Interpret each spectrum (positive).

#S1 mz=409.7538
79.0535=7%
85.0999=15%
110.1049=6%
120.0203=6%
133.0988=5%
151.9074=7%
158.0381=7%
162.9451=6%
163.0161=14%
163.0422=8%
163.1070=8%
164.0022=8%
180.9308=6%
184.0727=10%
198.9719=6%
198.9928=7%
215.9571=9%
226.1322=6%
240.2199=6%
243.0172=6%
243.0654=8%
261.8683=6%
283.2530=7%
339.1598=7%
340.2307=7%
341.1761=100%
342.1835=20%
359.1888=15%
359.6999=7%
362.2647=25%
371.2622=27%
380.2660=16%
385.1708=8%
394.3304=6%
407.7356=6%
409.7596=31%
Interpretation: No annotation. Retention time: 577 s.

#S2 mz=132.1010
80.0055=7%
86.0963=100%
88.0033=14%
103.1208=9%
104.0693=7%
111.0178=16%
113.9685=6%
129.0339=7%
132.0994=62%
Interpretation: Mass differences fit CH2O2 to 86.0963. Candidate ion formulas, none certain: C6H14NO2+ (score 0.34, explains 41%). Retention time: 577 s.

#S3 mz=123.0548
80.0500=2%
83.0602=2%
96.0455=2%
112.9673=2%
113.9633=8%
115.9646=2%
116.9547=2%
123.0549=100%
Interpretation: Ion formula probably C6H7N2O+. This scan alone may not settle the call. Retention time: 578 s.

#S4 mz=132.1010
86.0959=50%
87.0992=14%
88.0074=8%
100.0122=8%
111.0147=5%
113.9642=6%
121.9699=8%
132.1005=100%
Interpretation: [M+H]+ of C6H13NO2; a weak lead is Leucine, CC(C)CC(N)C(=O)O or something close to it. This scan alone may not settle the call. Retention time: 578 s.
Annotated peaks: 86.0959 C5H12N+ loss of CH2O2 | 132.1005 precursor
Candidates for C6H13NO2 [M+H]+, with the chance of each: Leucine, CC(C)CC(N)C(=O)O: 0.56 | Isoleucine, CCC(C)C(N)C(=O)O: 0.05 | other: 0.39

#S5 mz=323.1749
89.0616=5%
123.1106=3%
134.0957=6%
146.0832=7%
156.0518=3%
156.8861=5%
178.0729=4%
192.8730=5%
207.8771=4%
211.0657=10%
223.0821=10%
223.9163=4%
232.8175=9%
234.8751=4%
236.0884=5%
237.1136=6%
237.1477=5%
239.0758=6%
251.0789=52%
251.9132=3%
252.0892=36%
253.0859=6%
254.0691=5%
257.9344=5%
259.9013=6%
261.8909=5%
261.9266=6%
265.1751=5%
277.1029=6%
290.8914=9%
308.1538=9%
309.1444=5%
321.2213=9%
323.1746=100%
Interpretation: Ion C20H23N2O2+, likely [M+H]+ of C20H22N2O2; structure open. Retention time: 580 s.

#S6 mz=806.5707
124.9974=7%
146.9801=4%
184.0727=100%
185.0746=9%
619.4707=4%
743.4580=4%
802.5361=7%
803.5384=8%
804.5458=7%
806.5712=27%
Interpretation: Ion C46H81NO8P+, likely [M+H]+ of C46H80NO8P; structure open. This scan alone may not settle the call. Retention time: 581 s.
Annotated peaks: 184.0727 C5H15NO4P+ | 806.5712 precursor

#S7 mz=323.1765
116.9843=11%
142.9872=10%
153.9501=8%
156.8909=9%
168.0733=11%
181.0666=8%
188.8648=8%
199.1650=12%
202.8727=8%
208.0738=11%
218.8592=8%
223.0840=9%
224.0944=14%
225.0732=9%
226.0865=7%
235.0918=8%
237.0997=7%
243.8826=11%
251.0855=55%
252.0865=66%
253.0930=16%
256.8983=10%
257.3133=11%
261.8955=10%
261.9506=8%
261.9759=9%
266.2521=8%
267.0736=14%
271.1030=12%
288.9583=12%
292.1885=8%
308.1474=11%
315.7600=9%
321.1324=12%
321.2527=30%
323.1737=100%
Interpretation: Ion formula probably C20H23N2O2+. Some main peaks are unassigned, so the spectrum may be mixed. Retention time: 581 s.

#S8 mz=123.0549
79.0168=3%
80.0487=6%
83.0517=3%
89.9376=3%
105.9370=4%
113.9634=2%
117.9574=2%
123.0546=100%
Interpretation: [M+H]+ of C6H6N2O; best candidate, uncertain: Nicotinamide, NC(=O)c1cccnc1. Retention time: 582 s.

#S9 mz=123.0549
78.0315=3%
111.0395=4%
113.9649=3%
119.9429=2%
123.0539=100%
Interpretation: Ion C6H7N2O+, likely [M+H]+ of C6H6N2O; structure open. Retention time: 584 s.

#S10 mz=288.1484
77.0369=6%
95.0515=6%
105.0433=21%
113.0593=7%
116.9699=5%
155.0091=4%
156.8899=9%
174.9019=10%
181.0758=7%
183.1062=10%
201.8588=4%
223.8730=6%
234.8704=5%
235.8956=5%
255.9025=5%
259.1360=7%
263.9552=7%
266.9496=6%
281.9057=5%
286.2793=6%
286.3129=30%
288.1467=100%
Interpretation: Ion formula probably C19H18N3+. Retention time: 585 s.

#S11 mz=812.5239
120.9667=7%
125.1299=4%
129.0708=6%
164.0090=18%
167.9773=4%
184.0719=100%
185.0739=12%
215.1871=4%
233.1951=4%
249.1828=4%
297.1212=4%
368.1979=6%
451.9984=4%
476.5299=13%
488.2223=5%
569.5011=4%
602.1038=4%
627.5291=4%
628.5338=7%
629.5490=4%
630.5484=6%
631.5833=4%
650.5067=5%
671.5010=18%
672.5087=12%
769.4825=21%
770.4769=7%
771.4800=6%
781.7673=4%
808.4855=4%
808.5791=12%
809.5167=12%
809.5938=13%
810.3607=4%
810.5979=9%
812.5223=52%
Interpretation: Ion formula probably C45H76NNaO8P+. Another ion of the same compound would help confirm this. Retention time: 586 s.

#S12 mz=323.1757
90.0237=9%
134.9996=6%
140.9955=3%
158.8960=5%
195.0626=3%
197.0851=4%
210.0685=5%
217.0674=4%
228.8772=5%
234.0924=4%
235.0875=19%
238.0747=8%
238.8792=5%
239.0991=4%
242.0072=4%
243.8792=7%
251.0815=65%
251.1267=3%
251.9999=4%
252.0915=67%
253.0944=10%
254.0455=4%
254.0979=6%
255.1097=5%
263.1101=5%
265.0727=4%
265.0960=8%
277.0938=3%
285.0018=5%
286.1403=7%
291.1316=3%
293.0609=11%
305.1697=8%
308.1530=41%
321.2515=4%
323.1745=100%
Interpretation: Ion C20H23N2O2+, likely [M+H]+ of C20H22N2O2; structure open. Class: Anthracenes. Retention time: 586 s.
Annotated peaks: 235.0875 C15H11N2O+ loss of C5H12O | 251.0815 C15H11N2O2+ loss of C5H12 | 265.0960 C16H13N2O2+ loss of C4H10 | 308.1530 C19H20N2O2+• | 323.1745 precursor
Candidates for C20H22N2O2 [M+H]+, with the chance of each: 1-(methylamino)-4-(pentylamino)anthracene-9,10-dione, CCCCCNc1ccc(NC)c2c1C(=O)c1ccccc1C2=O: 0.44 | other: 0.56

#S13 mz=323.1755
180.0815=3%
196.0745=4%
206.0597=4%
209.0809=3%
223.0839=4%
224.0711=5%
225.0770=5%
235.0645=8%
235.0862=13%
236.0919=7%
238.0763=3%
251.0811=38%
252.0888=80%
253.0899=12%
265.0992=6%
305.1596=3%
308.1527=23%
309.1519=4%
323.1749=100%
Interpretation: [M+H]+ of C20H22N2O2; a weak lead is 1-(methylamino)-4-(pentylamino)anthracene-9,10-dione, CCCCCNc1ccc(NC)c2c1C(=O)c1ccccc1C2=O or something close to it. Retention time: 588 s.
Annotated peaks: 196.0745 C13H10NO+ loss of C7H13NO | 206.0597 C14H8NO+ loss of C6H15NO | 224.0711 C14H10NO2+ loss of C6H13N | 235.0862 C15H11N2O+ loss of C5H12O | 251.0811 C15H11N2O2+ loss of C5H12 | 252.0888 C15H12N2O2+• | 308.1527 C19H20N2O2+• | 323.1749 precursor
Candidates for C20H22N2O2 [M+H]+, with the chance of each: 1-(methylamino)-4-(pentylamino)anthracene-9,10-dione, CCCCCNc1ccc(NC)c2c1C(=O)c1ccccc1C2=O: 0.13 | other: 0.87

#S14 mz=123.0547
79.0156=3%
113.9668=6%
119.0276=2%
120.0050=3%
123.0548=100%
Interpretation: Ion formula probably C6H7N2O+. Retention time: 592 s.

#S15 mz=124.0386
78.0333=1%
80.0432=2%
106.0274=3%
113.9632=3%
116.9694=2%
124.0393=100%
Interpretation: Ion C6H6NO2+, likely [M+H]+ of C6H5NO2; structure open. Retention time: 597 s.

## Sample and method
Species: Mus musculus
Mass spectrometer: maXis
Sample: health: autism spectrum disorder model
Study: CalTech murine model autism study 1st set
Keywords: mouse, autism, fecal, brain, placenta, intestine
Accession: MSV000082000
